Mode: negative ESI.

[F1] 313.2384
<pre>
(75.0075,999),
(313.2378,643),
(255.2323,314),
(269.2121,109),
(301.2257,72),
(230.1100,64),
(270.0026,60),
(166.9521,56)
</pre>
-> C18H33O4-; most likely C18H34O4 as [M-H]-. No structure assigned. Elutes at 5.5 min. CE 25.

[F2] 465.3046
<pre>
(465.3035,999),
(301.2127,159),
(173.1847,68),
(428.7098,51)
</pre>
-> Best ion formula, uncertain: C27H45O4S-. Elutes at 5.5 min. CE 25.

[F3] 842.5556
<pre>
(782.5322,999) C43H77NO9P- loss of C2H4O2,
(319.2274,517) C20H31O3-,
(255.2331,319) C16H31O2-,
(301.2182,262),
(193.1226,180) C12H17O2-,
(129.0993,148),
(716.9777,138),
(265.9240,138),
(232.1859,135),
(195.1932,131),
(218.0033,129),
(357.4221,121),
(113.8387,119)
</pre>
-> Probably PC 36:4;O, C44H80NO9P, as [M+HCOO]-. Elutes at 5.5 min. CE 25.

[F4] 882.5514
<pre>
(255.2327,999) C16H31O2-,
(341.2119,448) C22H29O3-,
(301.2069,262),
(480.3095,256) C23H47NO7P-,
(804.5170,221) C45H75NO9P- loss of C2H6O3,
(297.2209,154),
(301.2480,149),
(822.5262,127) C45H77NO10P- loss of C2H4O2,
(511.5395,97),
(532.4493,90) C30H63NO4P-,
(115.0728,77)
</pre>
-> Probably PC 38:6;O2, C46H80NO10P, as [M+HCOO]-. Elutes at 5.6 min. CE 25.

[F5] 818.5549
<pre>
(758.5353,999) C41H77NO9P- loss of C2H4O2,
(295.2277,766) C18H31O3-,
(255.2323,367) C16H31O2-,
(480.3082,77) C23H47NO7P-,
(277.2179,73) C18H29O2-,
(750.5406,69),
(279.2348,67),
(301.2286,66),
(195.1385,46) C12H19O2-,
(388.9257,45),
(168.0455,42) C11H6NO-,
(811.5859,42),
(356.4215,39)
</pre>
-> Tentatively the lipid PC 34:2;O (C42H80NO9P, [M+HCOO]-). Elutes at 5.6 min. CE 25.

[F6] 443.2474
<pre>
(359.1534,999) C17H27O6S- loss of C6H12,
(427.2159,618) C22H35O6S- loss of CH4,
(443.2475,171) C23H39O6S- precursor
</pre>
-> Best ion formula, uncertain: C23H39O6S-. Another ion of the same compound would help confirm this. Elutes at 5.6 min. CE 25.

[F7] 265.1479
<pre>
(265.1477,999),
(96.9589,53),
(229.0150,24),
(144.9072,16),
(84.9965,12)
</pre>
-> Best ion formula, uncertain: C12H25O4S-. Elutes at 5.6 min. CE 25.

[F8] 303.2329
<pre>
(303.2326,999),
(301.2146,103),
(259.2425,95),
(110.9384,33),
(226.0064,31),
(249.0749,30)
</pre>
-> Composition C20H31O2-; not identified further. May be an in-source fragment. Elutes at 5.6 min. CE 25.

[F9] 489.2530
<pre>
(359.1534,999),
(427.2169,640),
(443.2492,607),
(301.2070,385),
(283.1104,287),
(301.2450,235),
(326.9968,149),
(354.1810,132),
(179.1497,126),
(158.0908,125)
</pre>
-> Best ion formula, uncertain: C24H41O8S-. This scan alone may not settle the call. Elutes at 5.6 min. CE 25.

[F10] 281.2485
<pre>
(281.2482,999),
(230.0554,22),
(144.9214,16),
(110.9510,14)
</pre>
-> Best ion formula, uncertain: C18H33O2-. May be an in-source fragment. Elutes at 5.7 min. CE 25.

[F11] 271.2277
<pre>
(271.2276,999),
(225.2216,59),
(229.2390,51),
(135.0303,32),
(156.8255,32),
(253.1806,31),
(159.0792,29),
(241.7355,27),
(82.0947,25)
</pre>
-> Best ion formula, uncertain: C16H31O3-. Elutes at 5.7 min. CE 25.

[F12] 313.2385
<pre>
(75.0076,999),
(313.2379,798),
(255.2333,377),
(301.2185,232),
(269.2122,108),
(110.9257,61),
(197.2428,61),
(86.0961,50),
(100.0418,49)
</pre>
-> C18H33O4-; most likely C18H34O4 as [M-H]-. No structure assigned. Elutes at 5.7 min. CE 25.

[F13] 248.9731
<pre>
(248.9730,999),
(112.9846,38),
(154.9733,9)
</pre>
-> Likely inorganic or metal-containing ion. This scan alone may not settle the call. Elutes at 5.7 min. CE 25.

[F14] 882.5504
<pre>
(255.2325,999) C16H31O2-,
(341.2128,443) C22H29O3-,
(480.3091,174) C23H47NO7P-,
(355.2290,150),
(168.0422,143) C4H11NO4P-,
(677.9150,111),
(804.5258,107),
(822.5180,102),
(876.9872,100),
(291.0524,93),
(297.2204,93) C14H34O4P-,
(320.2393,89),
(430.8804,86),
(442.4041,84) C30H52NO-
</pre>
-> Probably PC 38:6;O2, C46H80NO10P, as [M+HCOO]-. Elutes at 5.7 min. CE 25.

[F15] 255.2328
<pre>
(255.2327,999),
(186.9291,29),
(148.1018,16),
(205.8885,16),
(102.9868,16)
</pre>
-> Best ion formula, uncertain: C16H31O2-. May be an in-source fragment. Elutes at 5.7 min. CE 25.

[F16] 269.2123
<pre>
(269.2119,999) C16H29O3- precursor,
(225.2222,55) C15H29O- loss of CO2,
(116.9083,25)
</pre>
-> Best ion formula, uncertain: C16H29O3-. This scan alone may not settle the call. Elutes at 5.7 min. CE 25.

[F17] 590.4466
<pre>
(590.4464,999) C32H64NO6S- precursor,
(365.3415,44) C24H45O2-,
(301.2234,35),
(336.2204,26) C16H34NO4S-,
(234.9644,14),
(182.0150,11)
</pre>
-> Best ion formula, uncertain: C32H64NO6S-. Elutes at 5.7 min. CE 25.

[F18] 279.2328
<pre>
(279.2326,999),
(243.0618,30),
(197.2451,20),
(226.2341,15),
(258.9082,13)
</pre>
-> Best ion formula, uncertain: C18H31O2-. May be an in-source fragment. Elutes at 5.7 min. CE 25.

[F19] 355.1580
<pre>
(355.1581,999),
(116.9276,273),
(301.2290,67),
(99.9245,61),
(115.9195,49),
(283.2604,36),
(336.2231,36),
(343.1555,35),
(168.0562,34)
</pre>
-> Probably not a sample metabolite as such: iron adduct ion, FeC17H31O4-. Elutes at 5.7 min. CE 25.

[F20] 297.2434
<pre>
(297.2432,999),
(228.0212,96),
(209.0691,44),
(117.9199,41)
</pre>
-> Best ion formula, uncertain: C18H33O3-. Elutes at 5.7 min. CE 25.

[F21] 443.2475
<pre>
(359.1533,999) C17H27O6S- loss of C6H12,
(427.2157,668) C22H35O6S- loss of CH4,
(443.2477,216) C23H39O6S- precursor,
(427.1523,59),
(113.0236,42) C5H5O3-,
(301.2177,39),
(148.0977,35),
(230.2051,34),
(263.9708,32),
(102.9563,31)
</pre>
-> Best ion formula, uncertain: C23H39O6S-. Another ion of the same compound would help confirm this. Elutes at 5.7 min. CE 25.

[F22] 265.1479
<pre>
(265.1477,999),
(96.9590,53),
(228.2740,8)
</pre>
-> Likely inorganic or metal-containing ion. This scan alone may not settle the call. Elutes at 5.7 min. CE 25.

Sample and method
Organism or sample type: Mus musculus
MS platform: Thermo Q Exactive Plus Orbitrap
Study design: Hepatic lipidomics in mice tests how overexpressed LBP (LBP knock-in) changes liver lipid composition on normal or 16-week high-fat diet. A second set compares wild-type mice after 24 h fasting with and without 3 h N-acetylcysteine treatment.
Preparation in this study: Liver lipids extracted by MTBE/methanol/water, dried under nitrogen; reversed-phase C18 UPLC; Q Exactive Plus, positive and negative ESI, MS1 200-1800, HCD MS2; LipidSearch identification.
Material: liver
Genotype: wild type
Treatment: 24 h fasting then N-acetylcysteine
Time: 3 h NAC
Method: negative mode, reversed phase C18
Study: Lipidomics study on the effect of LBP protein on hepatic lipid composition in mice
